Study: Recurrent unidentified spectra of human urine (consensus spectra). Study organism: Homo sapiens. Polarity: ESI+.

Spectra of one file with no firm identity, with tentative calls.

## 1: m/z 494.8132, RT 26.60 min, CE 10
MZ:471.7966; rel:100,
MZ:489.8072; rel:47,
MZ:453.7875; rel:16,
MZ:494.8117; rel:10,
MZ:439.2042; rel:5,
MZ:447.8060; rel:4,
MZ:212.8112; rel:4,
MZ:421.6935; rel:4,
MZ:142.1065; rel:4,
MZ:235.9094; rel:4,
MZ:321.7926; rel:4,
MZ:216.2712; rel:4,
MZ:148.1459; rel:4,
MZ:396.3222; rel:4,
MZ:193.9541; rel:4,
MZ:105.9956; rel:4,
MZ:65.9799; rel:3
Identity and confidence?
Likely inorganic or metal-containing ion. (p = 0.80)

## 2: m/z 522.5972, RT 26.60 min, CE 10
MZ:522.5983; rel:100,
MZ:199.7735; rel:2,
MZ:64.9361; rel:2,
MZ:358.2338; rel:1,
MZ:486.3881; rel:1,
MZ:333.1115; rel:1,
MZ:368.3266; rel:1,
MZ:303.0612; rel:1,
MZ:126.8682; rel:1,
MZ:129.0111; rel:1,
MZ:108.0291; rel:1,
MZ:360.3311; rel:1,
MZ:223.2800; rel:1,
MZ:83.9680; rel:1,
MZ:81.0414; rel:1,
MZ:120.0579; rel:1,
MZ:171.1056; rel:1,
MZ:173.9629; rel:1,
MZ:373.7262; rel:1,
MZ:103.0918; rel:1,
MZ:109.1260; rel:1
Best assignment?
Tentative composition C36H76N+. A better scan would help confirm this.

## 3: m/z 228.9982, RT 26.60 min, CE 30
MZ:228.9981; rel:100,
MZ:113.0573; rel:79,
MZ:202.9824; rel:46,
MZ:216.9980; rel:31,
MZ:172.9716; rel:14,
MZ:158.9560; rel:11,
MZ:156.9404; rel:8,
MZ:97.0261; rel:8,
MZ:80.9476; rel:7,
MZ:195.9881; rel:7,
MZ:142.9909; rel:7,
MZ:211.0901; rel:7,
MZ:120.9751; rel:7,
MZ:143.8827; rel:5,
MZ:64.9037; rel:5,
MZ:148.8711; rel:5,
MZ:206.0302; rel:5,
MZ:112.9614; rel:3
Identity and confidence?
Likely inorganic or metal-containing ion. (p = 0.80)

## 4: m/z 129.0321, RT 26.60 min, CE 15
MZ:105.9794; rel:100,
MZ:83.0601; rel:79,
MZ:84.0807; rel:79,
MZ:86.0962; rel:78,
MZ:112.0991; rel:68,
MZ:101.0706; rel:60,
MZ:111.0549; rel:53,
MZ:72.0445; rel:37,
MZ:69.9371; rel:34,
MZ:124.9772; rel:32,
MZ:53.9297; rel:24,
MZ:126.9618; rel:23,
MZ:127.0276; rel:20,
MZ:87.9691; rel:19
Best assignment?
Not annotated.

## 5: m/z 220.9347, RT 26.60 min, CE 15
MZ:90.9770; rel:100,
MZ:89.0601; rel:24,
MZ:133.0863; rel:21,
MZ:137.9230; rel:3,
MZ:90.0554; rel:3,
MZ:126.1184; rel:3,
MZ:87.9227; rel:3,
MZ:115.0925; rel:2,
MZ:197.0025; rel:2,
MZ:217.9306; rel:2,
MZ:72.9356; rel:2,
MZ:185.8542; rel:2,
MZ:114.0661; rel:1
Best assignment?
Likely inorganic or metal-containing ion. A better scan would help confirm this. (p = 0.76)

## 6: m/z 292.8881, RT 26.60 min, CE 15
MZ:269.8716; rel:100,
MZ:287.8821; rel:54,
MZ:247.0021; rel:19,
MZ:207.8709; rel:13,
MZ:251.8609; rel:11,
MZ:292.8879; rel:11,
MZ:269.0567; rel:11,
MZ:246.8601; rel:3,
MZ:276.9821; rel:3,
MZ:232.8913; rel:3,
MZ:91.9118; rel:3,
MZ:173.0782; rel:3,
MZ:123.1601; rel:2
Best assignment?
Likely inorganic or metal-containing ion. (p = 0.80)

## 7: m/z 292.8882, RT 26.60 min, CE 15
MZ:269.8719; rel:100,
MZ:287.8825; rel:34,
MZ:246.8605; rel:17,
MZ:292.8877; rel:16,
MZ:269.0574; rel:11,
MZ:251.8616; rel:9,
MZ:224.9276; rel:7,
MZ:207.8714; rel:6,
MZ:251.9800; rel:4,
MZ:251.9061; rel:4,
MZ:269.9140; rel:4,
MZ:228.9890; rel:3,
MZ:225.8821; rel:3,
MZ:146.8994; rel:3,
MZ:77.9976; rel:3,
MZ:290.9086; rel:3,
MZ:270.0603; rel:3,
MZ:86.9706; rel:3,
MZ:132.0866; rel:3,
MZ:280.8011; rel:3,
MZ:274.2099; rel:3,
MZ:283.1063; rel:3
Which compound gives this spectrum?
Likely inorganic or metal-containing ion. (p = 0.80)

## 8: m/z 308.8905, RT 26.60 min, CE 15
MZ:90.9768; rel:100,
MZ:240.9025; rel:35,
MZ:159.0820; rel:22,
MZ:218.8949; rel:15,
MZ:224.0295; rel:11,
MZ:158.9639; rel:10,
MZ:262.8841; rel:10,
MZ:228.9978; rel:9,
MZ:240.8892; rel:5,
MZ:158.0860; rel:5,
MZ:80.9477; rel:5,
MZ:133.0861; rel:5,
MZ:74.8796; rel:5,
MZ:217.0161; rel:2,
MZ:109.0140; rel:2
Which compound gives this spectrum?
Likely inorganic or metal-containing ion. (p = 0.80)

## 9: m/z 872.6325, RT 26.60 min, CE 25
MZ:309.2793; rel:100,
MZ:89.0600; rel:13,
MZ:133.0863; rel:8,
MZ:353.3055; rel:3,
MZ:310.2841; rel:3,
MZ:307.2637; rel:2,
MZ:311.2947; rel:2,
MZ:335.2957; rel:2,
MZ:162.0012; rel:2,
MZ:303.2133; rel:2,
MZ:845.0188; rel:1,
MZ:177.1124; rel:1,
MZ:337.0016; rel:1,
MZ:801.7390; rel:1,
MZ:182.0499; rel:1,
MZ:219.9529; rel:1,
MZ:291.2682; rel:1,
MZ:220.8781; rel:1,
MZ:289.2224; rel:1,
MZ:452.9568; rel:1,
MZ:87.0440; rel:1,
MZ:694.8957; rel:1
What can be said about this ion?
Main product ions: 309.2793 C20H37O2+, 133.0863 C6H13O3+, 89.0600 C4H9O2+. Likely formula C44H86O15 ([M+NH4]+, ion C44H90NO15+). (p = 0.90).
Candidates for C44H86O15 [M+NH4]+, with the chance of each: CCCCCCCCC=CCCCCCCCC(=O)OCCOCCOCCOCCOCCOCCOCCOCCOCCOCCOCCOCCOCCO (in silico) (20%); something else (80%)

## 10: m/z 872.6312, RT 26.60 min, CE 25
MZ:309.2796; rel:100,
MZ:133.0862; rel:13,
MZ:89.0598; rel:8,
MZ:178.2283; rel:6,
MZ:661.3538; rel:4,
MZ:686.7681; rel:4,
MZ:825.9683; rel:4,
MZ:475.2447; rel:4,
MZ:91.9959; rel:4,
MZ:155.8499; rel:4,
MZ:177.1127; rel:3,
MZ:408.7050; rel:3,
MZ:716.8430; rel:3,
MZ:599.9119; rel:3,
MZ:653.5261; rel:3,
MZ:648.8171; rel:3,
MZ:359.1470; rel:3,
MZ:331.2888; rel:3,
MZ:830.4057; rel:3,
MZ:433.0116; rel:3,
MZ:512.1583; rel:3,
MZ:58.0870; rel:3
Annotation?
Likely formula C44H86O15 ([M+NH4]+, ion C44H90NO15+). A better scan would help confirm this. (p = 0.86).
Candidates for C44H86O15 [M+NH4]+, with the chance of each: CCCCCCCCC=CCCCCCCCC(=O)OCCOCCOCCOCCOCCOCCOCCOCCOCCOCCOCCOCCOCCO (in silico) (16%); something else (84%)

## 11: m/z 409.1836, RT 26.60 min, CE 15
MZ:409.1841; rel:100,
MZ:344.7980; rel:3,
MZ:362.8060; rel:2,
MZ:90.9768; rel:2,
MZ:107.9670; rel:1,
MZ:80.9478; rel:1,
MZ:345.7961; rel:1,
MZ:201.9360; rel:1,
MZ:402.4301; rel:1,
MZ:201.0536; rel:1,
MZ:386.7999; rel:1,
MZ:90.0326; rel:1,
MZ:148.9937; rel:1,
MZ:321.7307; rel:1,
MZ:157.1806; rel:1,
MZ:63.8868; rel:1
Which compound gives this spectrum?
Composition C16H34KO9+; not identified further. This ion alone may not settle the call.

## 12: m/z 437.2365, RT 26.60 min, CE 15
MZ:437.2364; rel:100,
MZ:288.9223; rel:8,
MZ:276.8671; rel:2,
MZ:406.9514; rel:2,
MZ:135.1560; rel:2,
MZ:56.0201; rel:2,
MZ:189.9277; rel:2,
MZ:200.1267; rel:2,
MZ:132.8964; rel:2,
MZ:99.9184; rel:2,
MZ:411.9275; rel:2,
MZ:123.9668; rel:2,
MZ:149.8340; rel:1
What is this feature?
Composition C18H38NaO10+; not identified further. This ion alone may not settle the call.

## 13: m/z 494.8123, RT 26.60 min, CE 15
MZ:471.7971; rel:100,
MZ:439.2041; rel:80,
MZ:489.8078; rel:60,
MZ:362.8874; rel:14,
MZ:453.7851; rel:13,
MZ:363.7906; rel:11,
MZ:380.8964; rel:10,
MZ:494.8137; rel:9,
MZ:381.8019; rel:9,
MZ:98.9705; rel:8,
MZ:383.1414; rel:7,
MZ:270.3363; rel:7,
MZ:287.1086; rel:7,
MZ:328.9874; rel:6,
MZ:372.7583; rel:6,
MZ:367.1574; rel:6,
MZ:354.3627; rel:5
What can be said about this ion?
Likely inorganic or metal-containing ion. (p = 0.80)

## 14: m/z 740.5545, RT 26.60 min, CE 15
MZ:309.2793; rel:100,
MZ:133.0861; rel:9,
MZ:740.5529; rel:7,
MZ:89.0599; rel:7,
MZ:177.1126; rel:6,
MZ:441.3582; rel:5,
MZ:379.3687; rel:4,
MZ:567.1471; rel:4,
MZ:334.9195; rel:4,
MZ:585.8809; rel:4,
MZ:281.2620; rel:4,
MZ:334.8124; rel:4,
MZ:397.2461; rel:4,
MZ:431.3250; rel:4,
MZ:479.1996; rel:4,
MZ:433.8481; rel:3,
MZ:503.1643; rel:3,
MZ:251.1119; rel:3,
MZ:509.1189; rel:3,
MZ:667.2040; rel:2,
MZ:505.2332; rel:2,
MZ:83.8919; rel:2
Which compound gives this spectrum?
Tentative composition C38H78NO12+. A better scan would help confirm this. (p = 0.66).
Candidates for C38H74O12 [M+NH4]+, with the chance of each: CCCCCCCCC=CCCCCCCCC(=O)OCCOCCOCCOCCOCCOCCOCCOCCOCCOCCO (in silico) (12%); something else (88%)

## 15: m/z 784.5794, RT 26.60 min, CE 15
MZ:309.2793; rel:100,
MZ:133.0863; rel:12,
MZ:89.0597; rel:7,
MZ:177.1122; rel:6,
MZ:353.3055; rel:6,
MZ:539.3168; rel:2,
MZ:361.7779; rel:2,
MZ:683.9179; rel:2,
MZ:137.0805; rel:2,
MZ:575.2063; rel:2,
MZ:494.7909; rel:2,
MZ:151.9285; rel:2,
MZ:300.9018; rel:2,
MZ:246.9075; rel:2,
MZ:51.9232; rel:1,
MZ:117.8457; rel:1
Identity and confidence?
Main product ions: 353.3055 C22H41O3+, 309.2793 C20H37O2+, 177.1122 C8H17O4+, 133.0863 C6H13O3+, 89.0597 C4H9O2+. Likely formula C40H78O13 ([M+NH4]+, ion C40H82NO13+). (p = 0.82).
Candidates for C40H78O13 [M+NH4]+, with the chance of each: CCCCCCCCC=CCCCCCCCC(=O)OCCOCCOCCOCCOCCOCCOCCOCCOCCOCCOCCO (in silico) (18%); something else (82%)
